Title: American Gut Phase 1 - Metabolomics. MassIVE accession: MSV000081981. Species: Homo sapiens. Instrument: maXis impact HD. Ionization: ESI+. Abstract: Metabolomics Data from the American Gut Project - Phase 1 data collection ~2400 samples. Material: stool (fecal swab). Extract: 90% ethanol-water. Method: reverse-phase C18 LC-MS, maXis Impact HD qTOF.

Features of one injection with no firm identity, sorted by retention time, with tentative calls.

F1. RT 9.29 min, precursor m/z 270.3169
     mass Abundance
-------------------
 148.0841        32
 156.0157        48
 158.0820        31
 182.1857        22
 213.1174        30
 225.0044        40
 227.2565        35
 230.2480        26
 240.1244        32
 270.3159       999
Tentative composition C18H40N+. A better scan would help confirm this.

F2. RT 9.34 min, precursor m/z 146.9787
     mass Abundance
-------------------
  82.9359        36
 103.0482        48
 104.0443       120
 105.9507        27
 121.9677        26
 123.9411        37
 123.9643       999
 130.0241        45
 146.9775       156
Reads as inorganic or metal-containing ion.

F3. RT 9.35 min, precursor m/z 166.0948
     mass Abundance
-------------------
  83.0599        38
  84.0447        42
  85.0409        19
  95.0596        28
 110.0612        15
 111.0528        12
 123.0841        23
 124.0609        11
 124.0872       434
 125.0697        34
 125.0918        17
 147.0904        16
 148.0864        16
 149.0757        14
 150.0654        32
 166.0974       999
Likely formula C8H11N3O ([M+H]+, ion C8H12N3O+).
Ranked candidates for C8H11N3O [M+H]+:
  CC(=O)Nc1ccc(C)c(N)n1 (in silico): 8%
  CC(=O)Nc1cc(C)cc(N)n1 (in silico): 4%
  CC(=O)Nc1nc(N)ccc1C (in silico): 3%
  something else: 85%
Annotated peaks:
  83.0599: C4H7N2+
  84.0447: C4H6NO+
  95.0596: C5H7N2+
  124.0872: C6H10N3+
  125.0697: C6H9N2O+
  150.0654: C7H8N3O+
  166.0974: precursor

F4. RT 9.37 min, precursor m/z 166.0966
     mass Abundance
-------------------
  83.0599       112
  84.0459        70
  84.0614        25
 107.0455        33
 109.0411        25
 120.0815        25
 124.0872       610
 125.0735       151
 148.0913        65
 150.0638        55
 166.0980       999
Likely formula C8H11N3O ([M+H]+, ion C8H12N3O+). A better scan would help confirm this.
Ranked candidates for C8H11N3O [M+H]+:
  CC(=O)Nc1cnc(C)nc1C (in silico): 5%
  N-(2,5-dimethylpyrimidin-4-yl)acetamide, CC(=O)Nc1nc(C)ncc1C (in silico): 5%
  N-(4,6-dimethylpyrimidin-2-yl)acetamide, CC(=O)Nc1nc(C)cc(C)n1: 4%
  1-(4,6-dimethyl-1,3,5-triazin-2-yl)propan-2-one, CC(=O)Cc1nc(C)nc(C)n1: 4%
  something else: 82%
Annotated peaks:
  83.0599: C4H7N2+
  124.0872: C6H10N3+
  166.0980: precursor

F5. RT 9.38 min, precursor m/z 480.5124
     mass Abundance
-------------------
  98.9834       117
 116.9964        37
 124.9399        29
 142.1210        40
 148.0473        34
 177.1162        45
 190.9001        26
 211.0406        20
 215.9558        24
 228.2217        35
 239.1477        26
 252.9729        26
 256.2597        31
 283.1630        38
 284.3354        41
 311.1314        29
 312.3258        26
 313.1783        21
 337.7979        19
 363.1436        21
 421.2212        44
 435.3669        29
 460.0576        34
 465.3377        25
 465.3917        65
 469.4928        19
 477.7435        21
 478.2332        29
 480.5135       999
Tentative composition C32H66NO+. A better scan would help confirm this.

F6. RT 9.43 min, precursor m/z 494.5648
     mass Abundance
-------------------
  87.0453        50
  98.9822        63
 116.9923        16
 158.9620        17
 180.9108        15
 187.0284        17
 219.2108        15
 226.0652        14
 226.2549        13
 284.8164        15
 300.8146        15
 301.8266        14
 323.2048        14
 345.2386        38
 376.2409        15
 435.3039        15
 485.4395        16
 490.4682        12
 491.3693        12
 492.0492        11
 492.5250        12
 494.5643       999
Tentative composition C34H72N+. A better scan would help confirm this.

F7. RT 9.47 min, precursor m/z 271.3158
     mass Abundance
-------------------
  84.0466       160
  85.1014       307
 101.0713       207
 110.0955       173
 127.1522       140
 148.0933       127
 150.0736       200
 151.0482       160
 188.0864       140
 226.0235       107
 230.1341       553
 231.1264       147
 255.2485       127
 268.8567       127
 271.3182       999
No confident match or formula.

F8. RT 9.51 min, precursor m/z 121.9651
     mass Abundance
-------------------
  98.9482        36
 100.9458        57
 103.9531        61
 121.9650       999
Reads as inorganic or metal-containing ion.
